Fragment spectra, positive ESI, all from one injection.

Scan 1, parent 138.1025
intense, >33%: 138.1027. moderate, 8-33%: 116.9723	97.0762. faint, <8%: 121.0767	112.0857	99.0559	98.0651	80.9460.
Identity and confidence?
Ion formula probably C7H12N3+. tR 816 s.

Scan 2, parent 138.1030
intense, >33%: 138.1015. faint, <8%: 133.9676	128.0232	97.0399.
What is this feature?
Ion formula probably C7H12N3+. tR 818 s.

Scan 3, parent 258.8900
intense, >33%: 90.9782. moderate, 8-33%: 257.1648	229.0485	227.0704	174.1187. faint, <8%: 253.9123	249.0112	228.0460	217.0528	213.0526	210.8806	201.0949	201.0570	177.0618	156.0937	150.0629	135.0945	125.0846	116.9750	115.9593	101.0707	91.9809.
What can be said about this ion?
Likely inorganic or metal-containing ion. A better scan would help confirm this. tR 820 s.

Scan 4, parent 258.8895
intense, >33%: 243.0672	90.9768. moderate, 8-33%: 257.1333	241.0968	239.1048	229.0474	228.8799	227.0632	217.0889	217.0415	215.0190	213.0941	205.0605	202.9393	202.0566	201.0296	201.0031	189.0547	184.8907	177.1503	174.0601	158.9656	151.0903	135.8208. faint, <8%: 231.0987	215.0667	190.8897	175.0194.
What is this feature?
Likely inorganic or metal-containing ion. A better scan would help confirm this. tR 821 s.

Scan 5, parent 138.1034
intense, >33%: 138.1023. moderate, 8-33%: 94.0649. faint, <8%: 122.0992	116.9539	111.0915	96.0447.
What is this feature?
Ion formula probably C7H12N3+. tR 822 s.

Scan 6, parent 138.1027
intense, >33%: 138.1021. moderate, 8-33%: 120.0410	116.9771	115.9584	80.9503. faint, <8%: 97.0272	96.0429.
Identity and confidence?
Ion formula probably C7H12N3+. tR 824 s.

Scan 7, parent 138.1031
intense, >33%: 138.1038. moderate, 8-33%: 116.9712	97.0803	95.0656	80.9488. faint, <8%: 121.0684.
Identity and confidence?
Ion formula probably C7H12N3+. tR 827 s.

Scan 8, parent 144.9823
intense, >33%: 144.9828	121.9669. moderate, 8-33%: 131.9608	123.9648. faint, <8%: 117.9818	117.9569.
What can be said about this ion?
Likely inorganic or metal-containing ion. tR 829 s.

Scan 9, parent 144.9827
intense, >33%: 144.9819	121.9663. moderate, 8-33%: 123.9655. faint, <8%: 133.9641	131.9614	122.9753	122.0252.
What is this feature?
Likely inorganic or metal-containing ion. tR 832 s.

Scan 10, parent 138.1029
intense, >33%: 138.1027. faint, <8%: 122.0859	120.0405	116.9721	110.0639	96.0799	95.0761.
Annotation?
Ion formula probably C7H12N3+. A better scan would help confirm this. tR 833 s.

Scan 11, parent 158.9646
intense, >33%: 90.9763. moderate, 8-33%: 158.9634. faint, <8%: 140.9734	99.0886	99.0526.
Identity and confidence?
Likely salt cluster ion: C2H2O4Na3+. A better scan would help confirm this. tR 835 s.

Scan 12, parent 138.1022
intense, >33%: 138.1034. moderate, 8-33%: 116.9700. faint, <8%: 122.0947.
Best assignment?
Ion formula probably C7H12N3+. A better scan would help confirm this. tR 836 s.

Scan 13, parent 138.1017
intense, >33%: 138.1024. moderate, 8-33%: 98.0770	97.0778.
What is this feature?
Ion formula probably C7H12N3+. A better scan would help confirm this. tR 837 s.

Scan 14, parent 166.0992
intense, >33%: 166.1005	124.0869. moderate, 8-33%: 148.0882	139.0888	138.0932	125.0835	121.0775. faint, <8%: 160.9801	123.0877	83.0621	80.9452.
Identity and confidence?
Precursor loses H2O to 148.0882, HCN to 139.0888, CH3NO to 121.0775. Formula: undetermined. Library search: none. tR 840 s.

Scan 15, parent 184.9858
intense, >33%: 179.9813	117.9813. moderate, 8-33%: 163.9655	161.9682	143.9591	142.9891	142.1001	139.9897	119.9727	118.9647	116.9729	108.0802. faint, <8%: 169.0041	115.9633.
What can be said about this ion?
Likely inorganic or metal-containing ion. tR 843 s.

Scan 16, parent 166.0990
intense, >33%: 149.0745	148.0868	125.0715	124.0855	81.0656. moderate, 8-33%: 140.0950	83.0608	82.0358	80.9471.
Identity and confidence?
Formula candidates: C8H12N3O+ (score 0.79, explains 62%). If right, neutral C8H11N3O, [M+H]+. Assuming C8H12N3O+: fragment formulas: 148.0868 C8H10N3+, 125.0715 C6H9N2O+, 124.0855 C6H10N3+, 83.0608 C4H7N2+. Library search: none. tR 843 s.

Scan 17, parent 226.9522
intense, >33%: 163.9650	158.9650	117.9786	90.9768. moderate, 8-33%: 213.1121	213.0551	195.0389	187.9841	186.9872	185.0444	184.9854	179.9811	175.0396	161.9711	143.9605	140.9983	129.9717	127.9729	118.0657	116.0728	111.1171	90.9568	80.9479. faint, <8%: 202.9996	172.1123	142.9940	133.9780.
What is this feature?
Likely inorganic or metal-containing ion. A better scan would help confirm this. tR 847 s.

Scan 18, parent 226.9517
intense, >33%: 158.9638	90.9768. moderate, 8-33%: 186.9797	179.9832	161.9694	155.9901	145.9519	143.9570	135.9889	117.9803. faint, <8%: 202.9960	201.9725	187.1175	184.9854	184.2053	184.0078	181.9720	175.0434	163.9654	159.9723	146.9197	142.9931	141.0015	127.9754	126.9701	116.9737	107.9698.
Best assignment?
Likely inorganic or metal-containing ion. tR 848 s.

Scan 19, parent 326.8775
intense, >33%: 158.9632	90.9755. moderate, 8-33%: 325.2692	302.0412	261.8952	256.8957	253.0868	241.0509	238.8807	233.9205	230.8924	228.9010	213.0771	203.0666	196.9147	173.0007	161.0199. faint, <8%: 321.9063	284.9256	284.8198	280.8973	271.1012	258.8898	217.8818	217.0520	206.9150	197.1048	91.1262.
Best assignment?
Likely inorganic or metal-containing ion. A better scan would help confirm this. tR 849 s.

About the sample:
Source: Citrus sinensis
Acquired on: maXis 4G
Preparation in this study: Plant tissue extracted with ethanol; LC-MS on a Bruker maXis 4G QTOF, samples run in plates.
Run details: genotype: rootstock: Swingle; material: Budwood; hlb disease rating: 3; strain: Hamlin
Project: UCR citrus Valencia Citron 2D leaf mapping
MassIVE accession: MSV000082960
